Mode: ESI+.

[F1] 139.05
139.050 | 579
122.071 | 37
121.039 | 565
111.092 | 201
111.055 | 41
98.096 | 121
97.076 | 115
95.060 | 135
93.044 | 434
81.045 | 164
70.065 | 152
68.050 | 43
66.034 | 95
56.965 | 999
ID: Fragments with one fitting formula: 121.039 C6H5N2O+, 95.060 C5H7N2+, 93.044 C5H5N2+, 81.045 C4H5N2+, 70.065 C4H8N+, 66.034 C4H4N+. Often a marker: 70.065 (proline immonium); isomers are possible. Retention time: 587 s.

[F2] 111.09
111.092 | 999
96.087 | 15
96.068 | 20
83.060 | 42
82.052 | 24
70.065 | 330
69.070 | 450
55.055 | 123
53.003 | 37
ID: Fragments with one fitting formula: 70.065 C4H8N+, 69.070 C5H9+. Often a marker: 70.065 (proline immonium); isomers are possible. Retention time: 582 s.

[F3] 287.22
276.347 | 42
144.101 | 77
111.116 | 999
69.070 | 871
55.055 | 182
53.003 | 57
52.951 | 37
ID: Fragments with one fitting formula: 111.116 C8H15+, 69.070 C5H9+, 55.055 C4H7+. Retention time: 590 s.

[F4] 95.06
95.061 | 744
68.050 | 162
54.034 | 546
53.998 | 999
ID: Fragments with one fitting formula: 68.050 C4H6N+, 54.034 C3H4N+. Retention time: 586 s.

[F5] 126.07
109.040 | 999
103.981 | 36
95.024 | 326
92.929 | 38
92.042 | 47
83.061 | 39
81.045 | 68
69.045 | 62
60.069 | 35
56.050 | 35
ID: Not annotated. Retention time: 588 s.

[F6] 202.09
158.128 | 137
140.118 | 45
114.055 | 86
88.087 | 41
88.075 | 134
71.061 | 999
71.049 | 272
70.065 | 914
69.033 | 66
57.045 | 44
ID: Best ion formula, uncertain: C8H13N2O4+. What was isolated is the M+1 isotope of that ion. Confidence 0.58. Retention time: 587 s.

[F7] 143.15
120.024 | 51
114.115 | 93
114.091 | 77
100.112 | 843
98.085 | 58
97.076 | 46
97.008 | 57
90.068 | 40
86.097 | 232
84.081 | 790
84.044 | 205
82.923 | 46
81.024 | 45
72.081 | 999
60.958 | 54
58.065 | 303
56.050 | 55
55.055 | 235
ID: Possibly a dimer of the ion at 72.081. Retention time: 586 s.

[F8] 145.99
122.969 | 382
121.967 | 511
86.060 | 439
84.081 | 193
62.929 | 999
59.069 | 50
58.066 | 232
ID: Likely inorganic or metal-containing ion. Confidence 0.80. Retention time: 582 s.

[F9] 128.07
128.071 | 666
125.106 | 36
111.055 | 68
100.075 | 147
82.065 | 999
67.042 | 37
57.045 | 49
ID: Fragments with one fitting formula: 100.075 C5H10NO+, 82.065 C5H8N+. Retention time: 590 s.

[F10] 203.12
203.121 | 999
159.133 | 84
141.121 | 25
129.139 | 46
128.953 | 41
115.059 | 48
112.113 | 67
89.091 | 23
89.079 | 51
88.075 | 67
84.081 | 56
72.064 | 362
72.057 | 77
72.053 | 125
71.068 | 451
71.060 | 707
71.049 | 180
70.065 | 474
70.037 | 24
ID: Fragments with one fitting formula: 129.139 C7H17N2+, 88.075 C4H10NO+, 84.081 C5H10N+, 71.060 C3H7N2+, 71.049 C4H7O+, 70.065 C4H8N+. Often a marker: 70.065 (proline immonium); isomers are possible. Retention time: 583 s.

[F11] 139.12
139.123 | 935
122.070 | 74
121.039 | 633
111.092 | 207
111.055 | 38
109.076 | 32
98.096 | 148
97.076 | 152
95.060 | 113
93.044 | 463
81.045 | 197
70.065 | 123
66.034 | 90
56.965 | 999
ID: Unassigned. Retention time: 587 s.

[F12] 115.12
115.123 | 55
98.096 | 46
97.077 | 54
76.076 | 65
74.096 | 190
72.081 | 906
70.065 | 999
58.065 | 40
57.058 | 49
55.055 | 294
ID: No annotation. Retention time: 587 s.

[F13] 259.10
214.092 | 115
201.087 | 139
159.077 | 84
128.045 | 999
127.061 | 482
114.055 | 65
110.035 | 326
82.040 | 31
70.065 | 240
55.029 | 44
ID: No confident match or formula. Retention time: 589 s.

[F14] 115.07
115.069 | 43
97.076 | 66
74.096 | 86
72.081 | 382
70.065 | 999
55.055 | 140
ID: No annotation. Retention time: 583 s.

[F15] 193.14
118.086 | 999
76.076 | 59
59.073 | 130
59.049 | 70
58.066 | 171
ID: Fragments with one fitting formula: 118.086 C5H12NO2+. Retention time: 583 s.

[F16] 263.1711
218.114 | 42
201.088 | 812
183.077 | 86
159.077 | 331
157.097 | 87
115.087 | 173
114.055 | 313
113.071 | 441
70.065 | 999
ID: Fragments with one fitting formula: 157.097 C7H13N2O2+, 115.087 C5H11N2O+, 114.055 C5H8NO2+, 113.071 C5H9N2O+, 70.065 C4H8N+. Often a marker: 70.065 (proline immonium); isomers are possible. Retention time: 583 s.

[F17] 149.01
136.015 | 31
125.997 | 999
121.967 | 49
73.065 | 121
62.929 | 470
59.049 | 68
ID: No confident match or formula. Retention time: 589 s.

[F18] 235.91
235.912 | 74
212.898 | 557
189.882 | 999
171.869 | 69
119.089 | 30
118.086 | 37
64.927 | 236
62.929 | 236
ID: Likely inorganic or metal-containing ion. Confidence 0.80. Retention time: 591 s.

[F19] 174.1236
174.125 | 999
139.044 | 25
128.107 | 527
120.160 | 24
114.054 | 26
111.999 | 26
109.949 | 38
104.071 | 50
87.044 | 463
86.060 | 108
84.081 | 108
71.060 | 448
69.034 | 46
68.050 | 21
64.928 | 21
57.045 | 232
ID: Fragments with one fitting formula: 128.107 C7H14NO+, 104.071 C4H10NO2+, 87.044 C4H7O2+, 86.060 C4H8NO+, 84.081 C5H10N+, 71.060 C3H7N2+, 69.034 C4H5O+, 57.045 C2H5N2+. Often a marker: 84.081 (lysine or pipecolate immonium); isomers are possible. Retention time: 583 s.

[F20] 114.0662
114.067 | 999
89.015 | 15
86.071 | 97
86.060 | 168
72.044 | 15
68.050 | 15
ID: Fragments with one fitting formula: 86.071 C3H8N3+, 86.060 C4H8NO+, 72.044 C3H6NO+, 68.050 C4H6N+. Retention time: 589 s.

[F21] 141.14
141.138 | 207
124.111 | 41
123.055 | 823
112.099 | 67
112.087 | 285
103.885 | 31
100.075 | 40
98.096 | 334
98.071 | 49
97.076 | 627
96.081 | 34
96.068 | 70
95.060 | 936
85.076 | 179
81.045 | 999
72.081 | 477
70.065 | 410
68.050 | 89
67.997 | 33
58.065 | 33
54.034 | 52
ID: Fragments with one fitting formula: 98.096 C6H12N+, 97.076 C5H9N2+, 85.076 C4H9N2+, 72.081 C4H10N+, 70.065 C4H8N+, 68.050 C4H6N+, 54.034 C3H4N+. Often a marker: 70.065 (proline immonium); isomers are possible. Retention time: 589 s.

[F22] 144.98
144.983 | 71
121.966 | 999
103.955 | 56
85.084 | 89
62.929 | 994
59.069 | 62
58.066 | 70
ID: Likely inorganic or metal-containing ion. This scan alone may not settle the call. Confidence 0.78. Retention time: 582 s.

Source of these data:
Species: Homo sapiens
MS platform: Q Exactive
This injection: extract: chloroform/methanol/water (1:3:1); smoking: ExSmoker; method: pHILIC, Q Exactive, positive mode MS/MS; material: urine; clinical group: resistant hypertension patients
Data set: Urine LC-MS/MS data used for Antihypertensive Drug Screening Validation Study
